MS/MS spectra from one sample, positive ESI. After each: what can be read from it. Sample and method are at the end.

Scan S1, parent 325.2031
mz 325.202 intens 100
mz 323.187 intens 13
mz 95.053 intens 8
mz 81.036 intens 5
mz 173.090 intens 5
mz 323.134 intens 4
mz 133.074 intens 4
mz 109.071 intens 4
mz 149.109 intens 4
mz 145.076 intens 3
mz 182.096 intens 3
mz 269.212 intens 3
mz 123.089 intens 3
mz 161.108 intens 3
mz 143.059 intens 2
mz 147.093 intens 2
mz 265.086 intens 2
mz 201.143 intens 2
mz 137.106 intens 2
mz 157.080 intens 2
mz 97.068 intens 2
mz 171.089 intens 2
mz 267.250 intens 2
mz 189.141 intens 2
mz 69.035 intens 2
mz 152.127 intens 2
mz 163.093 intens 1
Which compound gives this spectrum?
Low-mass fragments fit 161.108 C10H13N2+, 145.076 C9H9N2+. Retention 457 s.

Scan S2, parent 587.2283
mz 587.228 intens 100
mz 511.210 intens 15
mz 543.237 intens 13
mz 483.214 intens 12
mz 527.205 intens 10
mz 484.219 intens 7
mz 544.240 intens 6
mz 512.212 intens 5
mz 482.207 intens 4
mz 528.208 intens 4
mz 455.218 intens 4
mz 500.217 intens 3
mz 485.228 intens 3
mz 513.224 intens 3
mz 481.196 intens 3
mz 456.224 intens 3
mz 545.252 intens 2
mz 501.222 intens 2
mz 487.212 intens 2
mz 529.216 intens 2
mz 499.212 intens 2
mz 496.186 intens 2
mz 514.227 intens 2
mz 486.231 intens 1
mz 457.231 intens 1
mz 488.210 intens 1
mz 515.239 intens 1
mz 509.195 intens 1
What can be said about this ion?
Neutral losses: CO2 to 543.237, C2H4O2 to 527.205. Tentative formulas, best first: C26H39N2O11S+, score 0.16. Retention 459 s.

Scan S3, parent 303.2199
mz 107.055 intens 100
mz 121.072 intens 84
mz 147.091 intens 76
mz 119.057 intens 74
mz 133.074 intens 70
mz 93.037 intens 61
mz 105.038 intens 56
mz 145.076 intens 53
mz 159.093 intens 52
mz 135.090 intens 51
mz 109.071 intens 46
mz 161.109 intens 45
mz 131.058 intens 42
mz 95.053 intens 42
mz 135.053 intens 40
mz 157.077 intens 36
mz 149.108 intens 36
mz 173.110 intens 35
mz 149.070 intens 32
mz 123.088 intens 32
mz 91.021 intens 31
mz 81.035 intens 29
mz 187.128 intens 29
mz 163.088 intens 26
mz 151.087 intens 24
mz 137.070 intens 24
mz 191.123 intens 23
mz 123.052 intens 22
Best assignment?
Low-mass fragments fit 151.087 C8H11N2O+. Retention 459 s.

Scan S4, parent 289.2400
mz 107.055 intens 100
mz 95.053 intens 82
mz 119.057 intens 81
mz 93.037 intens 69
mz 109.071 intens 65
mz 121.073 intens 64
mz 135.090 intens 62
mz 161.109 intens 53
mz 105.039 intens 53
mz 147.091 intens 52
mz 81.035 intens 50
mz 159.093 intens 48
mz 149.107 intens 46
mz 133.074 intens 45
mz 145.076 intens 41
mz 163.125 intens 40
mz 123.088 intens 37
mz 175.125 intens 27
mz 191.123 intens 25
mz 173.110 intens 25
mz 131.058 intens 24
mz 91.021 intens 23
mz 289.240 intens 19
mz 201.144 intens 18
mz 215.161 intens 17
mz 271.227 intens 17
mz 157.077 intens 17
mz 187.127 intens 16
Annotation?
Low-mass fragments fit 149.107 C9H13N2+, 145.076 C9H9N2+. Retention 460 s.

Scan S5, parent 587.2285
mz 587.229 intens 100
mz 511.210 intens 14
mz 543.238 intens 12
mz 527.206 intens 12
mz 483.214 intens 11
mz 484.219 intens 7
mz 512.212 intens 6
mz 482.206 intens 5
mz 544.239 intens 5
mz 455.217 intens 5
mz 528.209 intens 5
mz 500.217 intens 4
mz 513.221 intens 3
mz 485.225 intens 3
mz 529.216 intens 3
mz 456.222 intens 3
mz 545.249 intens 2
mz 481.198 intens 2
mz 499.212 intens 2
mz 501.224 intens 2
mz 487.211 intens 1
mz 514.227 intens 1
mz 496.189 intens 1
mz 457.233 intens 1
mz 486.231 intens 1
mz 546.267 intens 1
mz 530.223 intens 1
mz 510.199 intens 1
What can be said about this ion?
Neutral losses: CO2 to 543.238, C2H4O2 to 527.206. Tentative formulas, best first: C26H39N2O11S+, score 0.12. Retention 460 s.

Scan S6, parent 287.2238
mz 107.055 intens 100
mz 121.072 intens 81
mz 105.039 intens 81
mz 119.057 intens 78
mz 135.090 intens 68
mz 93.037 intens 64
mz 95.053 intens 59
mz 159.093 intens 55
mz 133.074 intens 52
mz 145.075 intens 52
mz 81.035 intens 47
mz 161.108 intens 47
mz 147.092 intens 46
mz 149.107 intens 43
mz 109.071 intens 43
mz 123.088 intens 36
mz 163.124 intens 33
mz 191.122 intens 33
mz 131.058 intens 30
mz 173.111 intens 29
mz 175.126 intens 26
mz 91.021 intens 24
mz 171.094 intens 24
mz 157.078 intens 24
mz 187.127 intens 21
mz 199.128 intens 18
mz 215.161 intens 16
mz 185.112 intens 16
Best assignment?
Low-mass fragments fit 149.107 C9H13N2+. Retention 461 s.

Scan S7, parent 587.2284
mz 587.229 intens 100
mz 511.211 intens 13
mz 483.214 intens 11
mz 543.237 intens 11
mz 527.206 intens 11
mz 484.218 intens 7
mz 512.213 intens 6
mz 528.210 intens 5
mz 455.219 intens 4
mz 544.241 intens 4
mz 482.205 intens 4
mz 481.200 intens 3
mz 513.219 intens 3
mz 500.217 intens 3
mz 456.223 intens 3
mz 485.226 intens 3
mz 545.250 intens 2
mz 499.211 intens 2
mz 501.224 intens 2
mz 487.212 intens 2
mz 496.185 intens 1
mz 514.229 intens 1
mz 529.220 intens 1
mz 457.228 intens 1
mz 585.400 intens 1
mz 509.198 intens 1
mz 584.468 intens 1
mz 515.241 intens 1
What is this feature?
Neutral losses: CO2 to 543.237, C2H4O2 to 527.206. Tentative formulas, best first: C26H39N2O11S+, score 0.26. Retention 462 s.

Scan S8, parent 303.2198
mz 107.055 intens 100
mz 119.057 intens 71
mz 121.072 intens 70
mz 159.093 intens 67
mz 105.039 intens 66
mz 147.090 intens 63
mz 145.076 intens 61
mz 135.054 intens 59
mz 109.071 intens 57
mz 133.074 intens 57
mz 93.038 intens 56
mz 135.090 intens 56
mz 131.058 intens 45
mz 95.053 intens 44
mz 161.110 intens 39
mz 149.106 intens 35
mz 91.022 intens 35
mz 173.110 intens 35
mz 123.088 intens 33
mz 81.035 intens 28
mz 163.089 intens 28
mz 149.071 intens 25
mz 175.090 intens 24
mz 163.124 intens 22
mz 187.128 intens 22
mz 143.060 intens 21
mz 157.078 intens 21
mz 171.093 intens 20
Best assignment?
No confident match or formula. Retention 463 s.

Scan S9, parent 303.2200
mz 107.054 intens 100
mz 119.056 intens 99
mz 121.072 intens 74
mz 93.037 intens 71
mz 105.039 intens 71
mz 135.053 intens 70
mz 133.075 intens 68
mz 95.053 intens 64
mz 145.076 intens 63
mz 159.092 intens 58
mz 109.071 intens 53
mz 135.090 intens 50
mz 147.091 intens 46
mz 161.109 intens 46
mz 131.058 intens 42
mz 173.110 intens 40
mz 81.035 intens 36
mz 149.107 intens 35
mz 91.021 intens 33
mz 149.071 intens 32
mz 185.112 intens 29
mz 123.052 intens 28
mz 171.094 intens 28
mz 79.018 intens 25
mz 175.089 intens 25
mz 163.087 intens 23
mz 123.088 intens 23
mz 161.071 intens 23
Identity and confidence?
Unknown. Retention 465 s.

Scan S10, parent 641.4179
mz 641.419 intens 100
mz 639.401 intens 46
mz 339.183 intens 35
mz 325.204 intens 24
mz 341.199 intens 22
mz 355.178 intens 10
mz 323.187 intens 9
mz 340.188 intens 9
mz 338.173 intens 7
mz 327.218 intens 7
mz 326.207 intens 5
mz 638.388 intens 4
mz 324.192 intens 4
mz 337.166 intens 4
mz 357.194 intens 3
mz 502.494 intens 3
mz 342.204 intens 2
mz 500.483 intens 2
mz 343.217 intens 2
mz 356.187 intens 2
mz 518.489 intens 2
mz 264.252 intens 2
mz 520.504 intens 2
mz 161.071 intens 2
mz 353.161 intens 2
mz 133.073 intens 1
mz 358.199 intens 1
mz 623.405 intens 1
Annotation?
Tentative formulas, best first: C37H57N2O7+, score 0.55. The first would be C37H56N2O7 as [M+H]+. If C37H57N2O7+: peaks explained: 356.187 C21H26NO4+, 343.217 C24H27N2+. Retention 469 s.

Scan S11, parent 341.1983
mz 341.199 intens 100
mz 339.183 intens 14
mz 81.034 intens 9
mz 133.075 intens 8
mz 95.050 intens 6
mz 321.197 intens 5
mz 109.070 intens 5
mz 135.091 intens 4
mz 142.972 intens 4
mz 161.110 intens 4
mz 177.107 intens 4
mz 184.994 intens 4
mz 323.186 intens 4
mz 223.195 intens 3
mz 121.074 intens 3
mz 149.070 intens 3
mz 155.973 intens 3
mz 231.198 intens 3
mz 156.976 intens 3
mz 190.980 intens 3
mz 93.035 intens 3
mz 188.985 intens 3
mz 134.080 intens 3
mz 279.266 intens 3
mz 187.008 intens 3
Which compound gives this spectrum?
Neutral losses: H2O to 323.186. Low-mass fragments fit 81.034 C5H5O+. Retention 472 s.

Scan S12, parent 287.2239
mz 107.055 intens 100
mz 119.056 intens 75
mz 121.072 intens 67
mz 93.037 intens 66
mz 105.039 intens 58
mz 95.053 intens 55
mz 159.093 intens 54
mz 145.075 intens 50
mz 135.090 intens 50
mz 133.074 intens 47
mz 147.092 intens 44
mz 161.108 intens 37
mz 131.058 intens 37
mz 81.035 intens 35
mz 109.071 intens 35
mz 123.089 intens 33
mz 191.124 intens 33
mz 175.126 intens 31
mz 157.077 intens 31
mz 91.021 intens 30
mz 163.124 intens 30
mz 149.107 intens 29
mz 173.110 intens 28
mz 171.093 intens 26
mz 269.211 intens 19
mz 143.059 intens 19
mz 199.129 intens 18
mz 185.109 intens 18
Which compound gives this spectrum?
Low-mass fragments fit 149.107 C9H13N2+. Retention 473 s.

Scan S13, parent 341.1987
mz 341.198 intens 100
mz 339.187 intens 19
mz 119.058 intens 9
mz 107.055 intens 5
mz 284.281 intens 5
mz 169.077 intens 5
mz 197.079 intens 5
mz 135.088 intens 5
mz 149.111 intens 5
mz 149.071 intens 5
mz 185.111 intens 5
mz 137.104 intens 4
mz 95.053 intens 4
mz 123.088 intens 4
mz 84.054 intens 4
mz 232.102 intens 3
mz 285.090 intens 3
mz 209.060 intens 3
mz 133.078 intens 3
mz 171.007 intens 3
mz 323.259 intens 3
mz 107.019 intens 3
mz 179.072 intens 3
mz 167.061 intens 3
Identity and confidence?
Low-mass fragments fit 169.077 C11H9N2+, 167.061 C11H7N2+. Retention 473 s.

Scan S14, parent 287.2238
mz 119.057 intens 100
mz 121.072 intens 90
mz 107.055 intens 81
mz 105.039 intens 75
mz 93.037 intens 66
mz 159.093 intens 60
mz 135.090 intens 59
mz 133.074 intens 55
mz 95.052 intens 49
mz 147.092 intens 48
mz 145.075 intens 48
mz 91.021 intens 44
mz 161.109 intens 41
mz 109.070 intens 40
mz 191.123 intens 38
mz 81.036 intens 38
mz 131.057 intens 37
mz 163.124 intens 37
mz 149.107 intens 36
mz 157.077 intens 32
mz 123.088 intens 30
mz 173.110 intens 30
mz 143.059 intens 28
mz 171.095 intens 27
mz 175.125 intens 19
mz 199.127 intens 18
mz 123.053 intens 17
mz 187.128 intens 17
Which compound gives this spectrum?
Low-mass fragments fit 149.107 C9H13N2+, 145.075 C9H9N2+. Retention 475 s.

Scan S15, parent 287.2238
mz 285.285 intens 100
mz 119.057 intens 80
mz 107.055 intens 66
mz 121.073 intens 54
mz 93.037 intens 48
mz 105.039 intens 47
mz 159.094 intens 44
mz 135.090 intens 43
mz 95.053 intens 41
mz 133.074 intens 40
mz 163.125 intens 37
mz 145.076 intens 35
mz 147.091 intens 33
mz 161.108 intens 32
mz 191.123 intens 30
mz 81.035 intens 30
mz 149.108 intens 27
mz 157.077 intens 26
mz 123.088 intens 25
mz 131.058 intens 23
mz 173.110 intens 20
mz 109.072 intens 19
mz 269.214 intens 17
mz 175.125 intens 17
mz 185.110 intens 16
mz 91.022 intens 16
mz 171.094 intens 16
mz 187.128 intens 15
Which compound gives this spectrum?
Neutral losses: H2O to 269.214. Low-mass fragments fit 145.076 C9H9N2+. Retention 478 s.

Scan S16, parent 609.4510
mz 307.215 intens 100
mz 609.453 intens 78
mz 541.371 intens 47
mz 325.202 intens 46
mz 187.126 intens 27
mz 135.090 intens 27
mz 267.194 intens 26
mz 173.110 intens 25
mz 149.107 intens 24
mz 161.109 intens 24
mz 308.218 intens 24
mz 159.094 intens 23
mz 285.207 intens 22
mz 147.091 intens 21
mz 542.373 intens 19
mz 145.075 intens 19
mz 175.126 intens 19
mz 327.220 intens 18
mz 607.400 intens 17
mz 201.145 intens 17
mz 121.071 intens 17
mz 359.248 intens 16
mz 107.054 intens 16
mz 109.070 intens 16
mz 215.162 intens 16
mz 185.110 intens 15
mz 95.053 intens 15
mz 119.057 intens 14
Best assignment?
Low-mass fragments fit 149.107 C9H13N2+. Retention 480 s.

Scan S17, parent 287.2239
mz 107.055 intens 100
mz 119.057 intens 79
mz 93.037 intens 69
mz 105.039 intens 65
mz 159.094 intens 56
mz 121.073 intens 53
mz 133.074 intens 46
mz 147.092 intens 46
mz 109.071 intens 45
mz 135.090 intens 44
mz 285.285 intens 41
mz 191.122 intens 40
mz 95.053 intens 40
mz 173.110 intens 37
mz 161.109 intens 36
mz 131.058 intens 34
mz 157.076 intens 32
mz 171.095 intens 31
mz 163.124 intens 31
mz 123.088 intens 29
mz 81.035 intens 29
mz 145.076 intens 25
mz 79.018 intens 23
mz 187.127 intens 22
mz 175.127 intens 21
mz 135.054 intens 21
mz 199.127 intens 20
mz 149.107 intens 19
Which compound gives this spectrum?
Low-mass fragments fit 157.076 C10H9N2+, 149.107 C9H13N2+, 145.076 C9H9N2+. Retention 482 s.

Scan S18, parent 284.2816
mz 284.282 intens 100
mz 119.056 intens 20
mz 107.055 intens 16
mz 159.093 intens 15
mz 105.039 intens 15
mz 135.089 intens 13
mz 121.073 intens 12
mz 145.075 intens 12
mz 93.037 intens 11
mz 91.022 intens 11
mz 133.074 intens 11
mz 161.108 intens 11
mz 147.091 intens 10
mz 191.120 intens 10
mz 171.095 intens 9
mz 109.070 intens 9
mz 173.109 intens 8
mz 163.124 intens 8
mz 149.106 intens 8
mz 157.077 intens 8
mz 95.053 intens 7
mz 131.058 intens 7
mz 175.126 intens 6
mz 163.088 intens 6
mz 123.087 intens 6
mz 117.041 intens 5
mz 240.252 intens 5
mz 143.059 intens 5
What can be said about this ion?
No annotation. Retention 482 s.

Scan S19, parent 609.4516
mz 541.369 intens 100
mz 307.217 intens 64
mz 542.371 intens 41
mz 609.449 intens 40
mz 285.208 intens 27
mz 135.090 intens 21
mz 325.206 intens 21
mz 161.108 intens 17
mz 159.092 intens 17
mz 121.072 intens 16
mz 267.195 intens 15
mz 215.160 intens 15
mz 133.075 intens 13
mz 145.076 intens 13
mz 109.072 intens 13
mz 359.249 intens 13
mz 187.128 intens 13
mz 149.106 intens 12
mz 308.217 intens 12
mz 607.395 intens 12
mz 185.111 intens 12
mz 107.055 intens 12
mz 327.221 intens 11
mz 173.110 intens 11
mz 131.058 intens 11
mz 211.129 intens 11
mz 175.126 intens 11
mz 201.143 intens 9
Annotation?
Low-mass fragments fit 145.076 C9H9N2+. Retention 482 s.

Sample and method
Organism or sample type: Sarcophyton glaucum
Instrument: maXis
Study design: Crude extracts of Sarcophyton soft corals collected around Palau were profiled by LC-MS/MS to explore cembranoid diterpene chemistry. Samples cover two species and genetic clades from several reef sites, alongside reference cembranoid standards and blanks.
Method: C18 reverse phase, ESI positive, maXis
Extract: dichloromethane-methanol (1:1)
Latitude and longitude as deposited: 7.27 N, 134.53 E
Strain: S. glaucum clade F
Setting: Short Drop-Off
Material: soft coral crude extract
Dataset: Sarcophyton coral samples from Palau
